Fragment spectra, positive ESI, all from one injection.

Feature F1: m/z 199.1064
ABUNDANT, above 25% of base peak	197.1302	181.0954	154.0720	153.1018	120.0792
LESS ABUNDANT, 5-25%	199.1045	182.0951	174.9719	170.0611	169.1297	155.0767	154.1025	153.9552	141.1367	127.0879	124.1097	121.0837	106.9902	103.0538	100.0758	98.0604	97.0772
Ion C9H15N2O3+, likely [M+H]+ of C9H14N2O3; structure open. (p = 0.70). RT = 2.5 min.
Peak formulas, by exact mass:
  m/z 98.0604 C5H8NO+
  m/z 100.0758 C5H10NO+
  m/z 103.0538 C8H7+
  m/z 120.0792 C8H10N+
  m/z 153.1018 C8H13N2O+
  m/z 154.0720 C7H10N2O2+•
  m/z 181.0954 C9H13N2O2+
  m/z 199.1045 precursor

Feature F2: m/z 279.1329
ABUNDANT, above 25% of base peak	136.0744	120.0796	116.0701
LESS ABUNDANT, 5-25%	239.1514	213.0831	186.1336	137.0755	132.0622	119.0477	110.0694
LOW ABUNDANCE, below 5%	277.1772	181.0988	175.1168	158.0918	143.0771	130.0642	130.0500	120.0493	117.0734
[M+H]+ of C14H18N2O4; a weak lead is tyrosyl-proline, NC(Cc1ccc(O)cc1)C(=O)N1CCCC1C(=O)O or something close to it. Class: Carboxylic acids and derivatives. (p = 0.51). RT = 3.0 min.
Peak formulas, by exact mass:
  m/z 116.0701 C5H10NO2+
  m/z 119.0477 C8H7O+
  m/z 120.0796 C8H10N+
  m/z 130.0500 C5H8NO3+
  m/z 130.0642 C9H8N+
  m/z 136.0744 C8H10NO+
Structure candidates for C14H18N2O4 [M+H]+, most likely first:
  0.51 tyrosyl-proline, NC(Cc1ccc(O)cc1)C(=O)N1CCCC1C(=O)O
  0.49 none of these

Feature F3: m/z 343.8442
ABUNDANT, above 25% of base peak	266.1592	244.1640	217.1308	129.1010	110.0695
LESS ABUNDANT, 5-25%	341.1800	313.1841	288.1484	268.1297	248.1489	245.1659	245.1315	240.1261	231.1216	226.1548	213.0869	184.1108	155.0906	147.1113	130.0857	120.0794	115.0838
Low-mass fragments fit 130.0857 C6H12NO2+, 120.0794 C8H10N+. Often a marker: 120.0794 (phenylalanine immonium); isomers are possible. Formula: undetermined. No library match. RT = 2.7 min

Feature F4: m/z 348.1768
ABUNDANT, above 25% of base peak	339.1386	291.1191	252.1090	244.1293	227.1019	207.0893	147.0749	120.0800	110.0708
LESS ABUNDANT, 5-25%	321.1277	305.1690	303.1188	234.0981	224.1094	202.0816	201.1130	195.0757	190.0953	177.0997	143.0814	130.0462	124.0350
Neutral losses: HNCO to 305.1690, C2H7N to 303.1188. Low-mass fragments fit 147.0749 C5H11N2O3+, 120.0800 C8H10N+. Often a marker: 120.0800 (phenylalanine immonium); isomers are possible. Formula: undetermined. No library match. RT = 2.8 min

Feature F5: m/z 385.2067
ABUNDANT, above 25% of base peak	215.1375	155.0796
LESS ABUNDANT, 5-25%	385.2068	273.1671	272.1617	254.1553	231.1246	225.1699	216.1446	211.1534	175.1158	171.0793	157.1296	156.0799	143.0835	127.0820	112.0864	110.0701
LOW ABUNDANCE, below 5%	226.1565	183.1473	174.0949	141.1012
Best ion formula, uncertain: C17H29N4O6+. (p = 0.56). RT = 2.8 min.
Peak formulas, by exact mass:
  m/z 110.0701 C5H8N3+
  m/z 112.0864 C5H10N3+
  m/z 141.1012 C7H13N2O+
  m/z 155.0796 C7H11N2O2+
  m/z 156.0799 C11H10N+
  m/z 171.0793 C12H11O+
  m/z 183.1473 C10H19N2O+
  m/z 211.1534 C10H19N4O+
  m/z 215.1375 C10H19N2O3+
  m/z 225.1699 C11H21N4O+
  m/z 226.1565 C16H20N+
  m/z 273.1671 C14H25O5+
  m/z 385.2068 precursor

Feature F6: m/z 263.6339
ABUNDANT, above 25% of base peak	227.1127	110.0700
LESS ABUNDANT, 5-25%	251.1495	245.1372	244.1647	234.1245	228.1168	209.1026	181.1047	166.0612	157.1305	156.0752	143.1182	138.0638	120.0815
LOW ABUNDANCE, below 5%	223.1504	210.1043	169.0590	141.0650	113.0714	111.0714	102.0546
Formula: undetermined. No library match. RT = 2.6 min

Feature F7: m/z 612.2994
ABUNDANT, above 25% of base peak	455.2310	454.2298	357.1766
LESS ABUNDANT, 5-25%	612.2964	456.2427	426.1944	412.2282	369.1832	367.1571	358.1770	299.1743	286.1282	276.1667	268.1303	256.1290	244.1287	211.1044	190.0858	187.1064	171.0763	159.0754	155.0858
Best ion formula, uncertain: C26H42N7O10+. (p = 0.68). RT = 2.8 min.
Peak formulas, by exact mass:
  m/z 159.0754 C6H11N2O3+
  m/z 171.0763 C7H11N2O3+
  m/z 187.1064 C8H15N2O3+
  m/z 190.0858 C11H12NO2+
  m/z 299.1743 C18H23N2O2+
  m/z 369.1832 C14H29N2O9+
  m/z 426.1944 C18H28N5O7+
  m/z 456.2427 C20H34N5O7+
  m/z 612.2964 precursor

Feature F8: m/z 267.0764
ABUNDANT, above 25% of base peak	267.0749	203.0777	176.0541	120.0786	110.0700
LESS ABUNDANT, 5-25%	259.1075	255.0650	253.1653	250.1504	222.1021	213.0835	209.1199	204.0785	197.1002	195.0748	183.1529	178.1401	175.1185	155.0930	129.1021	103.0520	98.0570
Low-mass fragments fit 129.1021 C6H13N2O+, 110.0700 C5H8N3+. Often a marker: 110.0700 (histidine immonium); isomers are possible. Formula: undetermined. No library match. RT = 3.0 min

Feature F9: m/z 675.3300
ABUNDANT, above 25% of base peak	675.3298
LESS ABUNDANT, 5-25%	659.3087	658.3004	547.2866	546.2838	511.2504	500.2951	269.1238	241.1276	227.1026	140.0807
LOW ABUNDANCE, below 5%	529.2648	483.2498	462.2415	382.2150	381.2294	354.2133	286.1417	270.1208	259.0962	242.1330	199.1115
Ion C27H47N8O12+, likely [M+H]+ of C27H46N8O12; structure open. (p = 0.83). RT = 2.2 min.
Peak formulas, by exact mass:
  m/z 140.0807 C6H10N3O+
  m/z 199.1115 C14H15O+
  m/z 270.1208 C15H16N3O2+
  m/z 286.1417 C17H20NO3+
  m/z 529.2648 C20H41N4O12+
  m/z 546.2838 C22H40N7O9+
  m/z 658.3004 C27H44N7O12+
  m/z 659.3087 C27H45N7O12+•
  m/z 675.3298 precursor
Structure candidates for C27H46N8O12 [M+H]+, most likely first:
  0.16 CC(C)CC(NC(=O)C(CCC(=O)O)NC(=O)C(N)CCCN=C(N)N)C(=O)NC(CCC(=O)O)C(=O)NC(CCC(=O)O)C(=O)O
  0.05 CCC(C)C(NC(=O)C(CCC(=O)O)NC(=O)C(N)CCCNC(=N)N)C(=O)NC(CCC(=O)O)C(=O)NC(CCC(=O)O)C(=O)O (in silico)
  0.79 none of these

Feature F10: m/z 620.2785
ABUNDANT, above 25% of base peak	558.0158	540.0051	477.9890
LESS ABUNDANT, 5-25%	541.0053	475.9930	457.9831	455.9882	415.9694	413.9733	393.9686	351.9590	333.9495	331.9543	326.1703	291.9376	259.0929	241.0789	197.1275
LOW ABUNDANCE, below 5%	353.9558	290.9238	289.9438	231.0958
The ion is C25H42N5O13+. This scan alone may not settle the call. Much of the strong signal is not assigned to this ion. RT = 2.8 min

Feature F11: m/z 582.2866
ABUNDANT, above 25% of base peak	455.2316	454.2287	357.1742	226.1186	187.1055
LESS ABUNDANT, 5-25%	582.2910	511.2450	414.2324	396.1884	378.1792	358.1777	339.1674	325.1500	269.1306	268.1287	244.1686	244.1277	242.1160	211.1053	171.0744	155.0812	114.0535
Ion C25H40N7O9+, likely [M+H]+ of C25H39N7O9; structure open. (p = 0.74). RT = 2.5 min.
Peak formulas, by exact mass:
  m/z 114.0535 C5H8NO2+
  m/z 155.0812 C7H11N2O2+
  m/z 171.0744 C7H11N2O3+
  m/z 187.1055 C8H15N2O3+
  m/z 211.1053 C10H15N2O3+
  m/z 242.1160 C15H16NO2+
  m/z 244.1686 C16H22NO+
  m/z 339.1674 C20H23N2O3+
  m/z 357.1742 C15H25N4O6+
  m/z 378.1792 C22H24N3O3+
  m/z 396.1884 C22H26N3O4+
  m/z 414.2324 C18H32N5O6+
  m/z 511.2450 C22H35N6O8+
  m/z 582.2910 precursor
Structure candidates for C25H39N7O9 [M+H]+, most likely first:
  0.16 CC(N)C(=O)NCC(=O)N1CCCC1C(=O)N1CC(O)CC1C(=O)NCC(=O)N1CCCC1C(=O)NC(C)C(=O)O (in silico)
  0.84 none of these

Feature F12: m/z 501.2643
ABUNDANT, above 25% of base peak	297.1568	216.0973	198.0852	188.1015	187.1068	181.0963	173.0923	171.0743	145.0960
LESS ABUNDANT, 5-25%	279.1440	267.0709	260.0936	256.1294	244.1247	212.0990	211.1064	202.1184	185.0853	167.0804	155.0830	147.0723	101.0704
Best ion formula, uncertain: C21H37N6O8+. (p = 0.55). RT = 3.0 min.
Peak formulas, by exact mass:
  m/z 101.0704 C4H9N2O+
  m/z 145.0960 C6H13N2O2+
  m/z 167.0804 C8H11N2O2+
  m/z 181.0963 C9H13N2O2+
  m/z 187.1068 C8H15N2O3+
  m/z 188.1015 C7H14N3O3+
  m/z 198.0852 C8H12N3O3+
  m/z 211.1064 C10H15N2O3+
  m/z 216.0973 C8H14N3O4+
  m/z 244.1247 C5H18N5O6+
  m/z 267.0709 C10H11N4O5+
  m/z 279.1440 C13H19N4O3+
  m/z 297.1568 C18H21N2O2+

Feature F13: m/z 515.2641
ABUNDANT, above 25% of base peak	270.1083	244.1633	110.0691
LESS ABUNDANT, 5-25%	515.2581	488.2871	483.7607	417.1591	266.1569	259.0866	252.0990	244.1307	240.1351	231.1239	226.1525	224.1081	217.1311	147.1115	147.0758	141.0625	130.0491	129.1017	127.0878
Low-mass fragments fit 147.1115 C6H15N2O2+, 130.0491 C5H8NO3+, 129.1017 C6H13N2O+. Formula: undetermined. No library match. RT = 2.7 min

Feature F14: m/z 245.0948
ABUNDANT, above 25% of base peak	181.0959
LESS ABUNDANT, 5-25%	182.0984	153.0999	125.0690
[M+H]+ of C10H16N2O3S; a weak lead is Cyclo(L-Pro-OMet), C[S+]([O-])CCC1NC(=O)C2CCCN2C1=O or something close to it. Class: Carboxylic acids and derivatives. (p = 0.63). RT = 2.9 min.
Peak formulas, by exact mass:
  m/z 181.0959 C9H13N2O2+
Structure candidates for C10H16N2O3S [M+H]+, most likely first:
  0.63 Cyclo(L-Pro-OMet), C[S+]([O-])CCC1NC(=O)C2CCCN2C1=O
  0.37 none of these

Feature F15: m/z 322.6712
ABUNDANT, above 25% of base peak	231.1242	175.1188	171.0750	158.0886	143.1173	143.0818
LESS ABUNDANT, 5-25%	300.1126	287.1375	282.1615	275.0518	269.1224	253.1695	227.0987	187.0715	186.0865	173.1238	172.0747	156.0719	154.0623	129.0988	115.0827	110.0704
Formula: undetermined. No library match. RT = 2.2 min

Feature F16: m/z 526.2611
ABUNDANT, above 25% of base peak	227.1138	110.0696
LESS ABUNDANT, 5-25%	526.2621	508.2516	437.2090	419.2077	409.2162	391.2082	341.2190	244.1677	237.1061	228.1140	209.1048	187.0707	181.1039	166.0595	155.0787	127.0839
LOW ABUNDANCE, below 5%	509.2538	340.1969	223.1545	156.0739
[M+H]+ of C22H35N7O8; a weak lead is CC(C)CC(NC(=O)CNC(=O)C(N)CCC(=O)O)C(=O)NC(Cc1cnc[nH]1)C(=O)NC(C)C(=O)O or something close to it. Class: Polypeptides. (p = 0.52). RT = 2.7 min.
Peak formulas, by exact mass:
  m/z 110.0696 C5H8N3+
  m/z 166.0595 C7H8N3O2+
  m/z 209.1048 C14H13N2+
  m/z 223.1545 C11H19N4O+
  m/z 237.1061 C8H17N2O6+
  m/z 244.1677 C16H22NO+
  m/z 409.2162 C18H29N6O5+
  m/z 437.2090 C19H29N6O6+
  m/z 526.2621 precursor
Structure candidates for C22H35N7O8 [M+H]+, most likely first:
  0.24 CC(C)CC(NC(=O)CNC(=O)C(N)CCC(=O)O)C(=O)NC(Cc1cnc[nH]1)C(=O)NC(C)C(=O)O
  0.03 CCC(C)C(NC(=O)CNC(=O)C(N)CCC(=O)O)C(=O)NC(Cc1cnc[nH]1)C(=O)NC(C)C(=O)O (in silico)
  0.73 none of these

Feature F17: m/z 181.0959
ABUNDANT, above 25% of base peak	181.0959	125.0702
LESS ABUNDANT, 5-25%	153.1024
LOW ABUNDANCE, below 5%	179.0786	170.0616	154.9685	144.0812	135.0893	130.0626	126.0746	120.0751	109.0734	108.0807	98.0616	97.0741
The ion is C9H13N2O2+. This scan alone may not settle the call. (p = 0.96). RT = 2.9 min.
Peak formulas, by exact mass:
  m/z 125.0702 C6H9N2O+
  m/z 181.0959 precursor

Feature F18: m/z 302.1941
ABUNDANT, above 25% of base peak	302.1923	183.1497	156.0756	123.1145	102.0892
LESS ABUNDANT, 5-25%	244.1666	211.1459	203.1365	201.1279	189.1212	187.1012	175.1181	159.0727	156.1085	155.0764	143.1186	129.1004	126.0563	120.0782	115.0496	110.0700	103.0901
Best ion formula, uncertain: C15H28NO5+. This scan alone may not settle the call. Much of the strong signal is not assigned to this ion. RT = 2.9 min

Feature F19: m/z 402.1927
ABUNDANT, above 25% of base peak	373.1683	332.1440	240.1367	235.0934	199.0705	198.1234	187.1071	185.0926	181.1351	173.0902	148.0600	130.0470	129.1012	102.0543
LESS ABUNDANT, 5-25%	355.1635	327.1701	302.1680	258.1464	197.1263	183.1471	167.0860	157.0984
Low-mass fragments fit 173.0902 C7H13N2O3+, 102.0543 C4H8NO2+. Formula: undetermined. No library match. RT = 2.6 min

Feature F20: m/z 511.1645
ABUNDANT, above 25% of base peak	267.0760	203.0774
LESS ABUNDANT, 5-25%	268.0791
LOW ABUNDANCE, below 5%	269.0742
Best ion formula, uncertain: C20H32N4NaO6S2+. Class: Carboxylic acids and derivatives. (p = 0.88). RT = 2.9 min

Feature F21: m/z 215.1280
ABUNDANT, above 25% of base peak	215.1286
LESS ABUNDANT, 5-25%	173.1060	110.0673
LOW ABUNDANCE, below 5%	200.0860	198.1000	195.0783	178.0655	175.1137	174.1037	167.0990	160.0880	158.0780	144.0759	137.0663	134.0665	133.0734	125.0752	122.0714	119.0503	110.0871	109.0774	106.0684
The ion is C12H15N4+. This scan alone may not settle the call. RT = 2.7 min

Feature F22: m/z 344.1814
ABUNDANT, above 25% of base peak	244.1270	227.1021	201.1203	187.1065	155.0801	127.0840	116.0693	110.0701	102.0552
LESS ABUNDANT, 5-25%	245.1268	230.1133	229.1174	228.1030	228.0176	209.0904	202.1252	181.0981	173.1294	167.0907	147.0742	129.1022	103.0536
Best ion formula, uncertain: C15H26N3O6+. (p = 0.87). RT = 2.2 min.
Peak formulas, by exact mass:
  m/z 102.0552 C4H8NO2+
  m/z 103.0536 C8H7+
  m/z 110.0701 C5H8N3+
  m/z 116.0693 C5H10NO2+
  m/z 129.1022 C6H13N2O+
  m/z 155.0801 C7H11N2O2+
  m/z 167.0907 C6H15O5+
  m/z 187.1065 C8H15N2O3+
  m/z 209.0904 C10H13N2O3+
  m/z 227.1021 C10H15N2O4+
  m/z 229.1174 C10H17N2O4+
  m/z 244.1270 C10H18N3O4+
  m/z 245.1268 C14H17N2O2+

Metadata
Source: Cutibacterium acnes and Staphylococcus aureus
Mass spectrometer: maXis
Preparation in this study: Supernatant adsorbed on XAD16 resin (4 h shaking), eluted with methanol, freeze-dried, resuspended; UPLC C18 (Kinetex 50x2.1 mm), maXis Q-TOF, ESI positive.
Medium: BHI liquid medium
Strain: KPA171202 and JE2
Method: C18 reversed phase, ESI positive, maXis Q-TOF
Material: culture supernatant XAD16 extract
Setting: anaerobic culture
Treatment: coculture
Title: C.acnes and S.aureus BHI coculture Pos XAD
